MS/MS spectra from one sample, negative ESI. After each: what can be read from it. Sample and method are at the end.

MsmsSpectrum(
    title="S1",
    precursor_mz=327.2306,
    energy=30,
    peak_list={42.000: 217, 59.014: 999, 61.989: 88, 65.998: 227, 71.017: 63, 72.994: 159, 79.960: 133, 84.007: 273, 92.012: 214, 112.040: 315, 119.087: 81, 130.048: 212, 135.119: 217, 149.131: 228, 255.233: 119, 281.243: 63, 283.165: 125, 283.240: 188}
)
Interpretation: The ion is C22H31O2-. This scan alone may not settle the call. RT 0.8 min.

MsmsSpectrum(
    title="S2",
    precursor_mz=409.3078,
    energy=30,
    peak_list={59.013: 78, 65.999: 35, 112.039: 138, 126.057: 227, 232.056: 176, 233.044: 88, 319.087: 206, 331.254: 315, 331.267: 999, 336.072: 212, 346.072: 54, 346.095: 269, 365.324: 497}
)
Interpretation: Tentative composition C28H41O2-. This scan alone may not settle the call. RT 0.8 min.

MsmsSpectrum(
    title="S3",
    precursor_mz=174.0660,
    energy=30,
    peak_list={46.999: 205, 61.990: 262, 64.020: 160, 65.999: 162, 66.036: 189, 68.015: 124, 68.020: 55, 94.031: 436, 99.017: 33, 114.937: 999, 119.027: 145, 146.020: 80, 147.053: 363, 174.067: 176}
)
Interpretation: Low-mass fragments fit 68.015 C3H2NO-, 66.036 C4H4N-, 64.020 C4H2N-. RT 0.8 min.

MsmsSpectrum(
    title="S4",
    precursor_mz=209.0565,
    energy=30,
    peak_list={41.999: (999, "CNO-"), 137.010: 32}
)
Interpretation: Tentative composition C9H9N2O4-. This scan alone may not settle the call. RT 0.8 min.

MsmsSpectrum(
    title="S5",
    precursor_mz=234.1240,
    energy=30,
    peak_list={44.998: (171, "CHO2-"), 52.017: 67, 52.020: (184, "C3H2N-"), 57.977: 106, 65.997: (188, "C3NO-"), 71.013: (117, "C3H3O2-"), 81.035: (167, "C5H5O-"), 82.065: (755, "C5H8N-"), 96.009: (91, "C4H2NO2-"), 96.962: 273, 97.029: (388, "C5H5O2-"), 109.044: 48, 116.039: 199, 117.023: 150, 124.041: (309, "C6H6NO2-"), 133.037: 267, 134.027: 54, 134.039: 321, 160.031: 234, 161.043: 411, 161.074: 411, 173.008: 639, 207.112: (999, "C11H15N2O2- (loss of HCN)")}
)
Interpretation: Ion C12H16N3O2-, likely [M-H]- of C12H17N3O2; structure open. This scan alone may not settle the call. RT 0.8 min.

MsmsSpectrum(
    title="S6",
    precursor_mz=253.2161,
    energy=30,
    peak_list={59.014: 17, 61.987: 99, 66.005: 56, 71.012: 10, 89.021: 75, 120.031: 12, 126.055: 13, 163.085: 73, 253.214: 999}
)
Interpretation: Tentative composition C16H29O2-. This scan alone may not settle the call. RT 0.8 min.

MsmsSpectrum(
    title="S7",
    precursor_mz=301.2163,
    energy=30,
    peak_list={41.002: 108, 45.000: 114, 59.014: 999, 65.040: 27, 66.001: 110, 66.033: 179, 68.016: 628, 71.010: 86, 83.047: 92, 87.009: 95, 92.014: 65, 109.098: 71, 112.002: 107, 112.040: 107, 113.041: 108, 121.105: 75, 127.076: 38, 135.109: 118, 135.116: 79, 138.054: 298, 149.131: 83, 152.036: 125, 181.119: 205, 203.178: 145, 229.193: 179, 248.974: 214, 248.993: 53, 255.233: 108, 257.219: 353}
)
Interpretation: Low-mass fragments fit 87.009 C3H3O3-, 68.016 C3H2NO-, 59.014 C2H3O2-, 41.002 C2HO-. RT 0.8 min.

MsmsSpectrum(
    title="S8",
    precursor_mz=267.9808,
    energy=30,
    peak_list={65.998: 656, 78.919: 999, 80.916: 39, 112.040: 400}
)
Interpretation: Reads as inorganic or metal-containing ion. RT 0.8 min.

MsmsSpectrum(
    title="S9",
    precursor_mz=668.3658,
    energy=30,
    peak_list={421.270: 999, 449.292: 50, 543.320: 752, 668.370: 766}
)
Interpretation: Tentative formulas, best first: C34H54NO12-, score 0.17. RT 0.8 min.

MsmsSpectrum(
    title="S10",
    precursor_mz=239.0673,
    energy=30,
    peak_list={40.019: 39, 65.999: (999, "C3NO-"), 66.032: 24, 78.920: 144, 80.919: 61, 95.013: (50, "C5H3O2-"), 96.008: 23, 112.040: (191, "C5H6NO2-"), 122.028: 25, 223.029: 117}
)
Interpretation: Tentative composition C10H11N2O5-. Another ion of the same compound would help confirm this. RT 0.8 min.

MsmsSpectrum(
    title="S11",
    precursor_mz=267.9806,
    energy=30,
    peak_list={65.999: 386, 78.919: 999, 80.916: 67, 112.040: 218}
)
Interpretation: Reads as inorganic or metal-containing ion. RT 0.8 min.

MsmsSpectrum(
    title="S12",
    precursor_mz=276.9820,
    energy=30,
    peak_list={78.919: (999, "Br-")}
)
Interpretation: Tentative composition C8H10BrN2O4-. The spectrum may be mixed. RT 0.8 min.

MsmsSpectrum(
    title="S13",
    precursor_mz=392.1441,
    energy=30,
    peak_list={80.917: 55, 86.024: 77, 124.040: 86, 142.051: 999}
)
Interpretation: Tentative formulas, best first: C18H22N3O7-, score 0.56. If right, neutral C18H23N3O7, [M-H]-. Under C18H22N3O7-: fragments: 142.051 C6H8NO3-, 124.040 C6H6NO2-, 86.024 C3H4NO2-. RT 0.8 min.

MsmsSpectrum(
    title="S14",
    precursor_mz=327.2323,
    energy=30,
    peak_list={41.006: 55, 42.001: 67, 45.000: 46, 57.974: 40, 59.014: (999, "C2H3O2-"), 71.018: 88, 80.917: 94, 84.007: 64, 105.073: 107, 107.088: 36, 121.103: (48, "C9H13-"), 135.123: 151, 145.102: (42, "C11H13-"), 147.109: 42, 149.018: 85, 149.135: (85, "C11H17-"), 161.138: 44, 183.014: 23, 217.113: 51, 229.188: 26, 229.205: 26, 231.041: 105, 257.156: 28, 281.240: 320, 283.234: 117, 283.253: 87, 327.235: (125, "precursor")}
)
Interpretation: Tentative composition C22H31O2-. RT 0.8 min.

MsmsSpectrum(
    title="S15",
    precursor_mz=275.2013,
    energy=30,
    peak_list={41.002: (48, "C2HO-"), 59.014: (977, "C2H3O2-"), 78.918: 251, 106.036: 39, 109.062: 79, 125.029: 210, 135.115: 87, 139.040: 222, 159.072: 47, 161.132: (143, "C12H17-"), 177.162: 200, 275.198: (999, "precursor")}
)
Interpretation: Ion C18H27O2-, likely [M-H]- of C18H28O2; structure open. Likely class: Fatty Acyls. This scan alone may not settle the call. RT 0.8 min.

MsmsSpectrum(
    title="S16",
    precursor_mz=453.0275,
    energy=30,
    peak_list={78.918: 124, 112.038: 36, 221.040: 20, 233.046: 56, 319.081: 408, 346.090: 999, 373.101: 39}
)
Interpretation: Tentative formulas, best first: C18H18BrN2O7-, score 0.19. RT 0.8 min.

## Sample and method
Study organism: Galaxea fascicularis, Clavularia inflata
Instrument: ABI Sciex 6600 TripleTOF
Material: whole coral holobiont
Method: HILIC, negative mode
Treatment: control (27 °C)
Time: 72 h
This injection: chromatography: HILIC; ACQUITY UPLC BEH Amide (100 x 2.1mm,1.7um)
Title: Lineage-Specific Thermal Tolerance Mechanisms in Stony and Soft Corals: Insights from Photophysiology and Metabolomics
